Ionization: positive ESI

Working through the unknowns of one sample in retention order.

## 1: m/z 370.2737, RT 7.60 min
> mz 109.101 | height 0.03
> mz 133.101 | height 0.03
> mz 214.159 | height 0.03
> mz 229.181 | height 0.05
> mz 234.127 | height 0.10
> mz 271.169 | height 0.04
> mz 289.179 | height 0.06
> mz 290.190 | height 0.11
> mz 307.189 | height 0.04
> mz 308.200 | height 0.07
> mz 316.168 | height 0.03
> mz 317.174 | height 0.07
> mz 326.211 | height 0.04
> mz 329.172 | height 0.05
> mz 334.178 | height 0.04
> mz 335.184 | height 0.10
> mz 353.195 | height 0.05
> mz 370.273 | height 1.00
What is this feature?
Best ion formula, uncertain: C24H36NO2+.

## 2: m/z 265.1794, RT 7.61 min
> mz 93.070 | height 0.25 | ann C7H9+
> mz 95.085 | height 0.34 | ann C7H11+
> mz 107.085 | height 0.26 | ann C8H11+
> mz 109.101 | height 0.40 | ann C8H13+
> mz 119.085 | height 0.25 | ann C9H11+
> mz 121.101 | height 0.29
> mz 135.080 | height 0.23 | ann C9H11O+
> mz 145.101 | height 0.28
> mz 159.117 | height 0.34 | ann C12H15+
> mz 173.132 | height 0.25 | ann C13H17+ loss of C3H8O3
> mz 181.086 | height 0.30 | ann C10H13O3+ loss of C6H12
> mz 191.106 | height 0.34 | ann C12H15O2+ loss of C4H10O
> mz 205.122 | height 0.34 | ann C13H17O2+ loss of C3H8O
> mz 205.158 | height 0.31 | ann C14H21O+ loss of C2H4O2
> mz 219.138 | height 0.44 | ann C14H19O2+ loss of C2H6O
> mz 247.132 | height 0.49
> mz 247.169 | height 0.93 | ann C16H23O2+ loss of H2O
> mz 265.179 | height 1.00 | ann C16H25O3+ precursor
What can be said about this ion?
Best ion formula, uncertain: C16H25O3+. Estimated probability 0.88.

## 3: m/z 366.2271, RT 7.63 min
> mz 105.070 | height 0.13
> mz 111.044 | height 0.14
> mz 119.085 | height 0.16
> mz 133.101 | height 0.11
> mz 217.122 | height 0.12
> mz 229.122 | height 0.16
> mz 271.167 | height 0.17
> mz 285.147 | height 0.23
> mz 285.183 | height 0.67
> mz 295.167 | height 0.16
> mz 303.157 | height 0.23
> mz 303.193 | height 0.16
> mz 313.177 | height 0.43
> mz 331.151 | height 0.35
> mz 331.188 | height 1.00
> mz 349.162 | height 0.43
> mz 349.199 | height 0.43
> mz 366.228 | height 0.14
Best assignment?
The ion is C20H32NO5+. Another ion of the same compound would help confirm this.
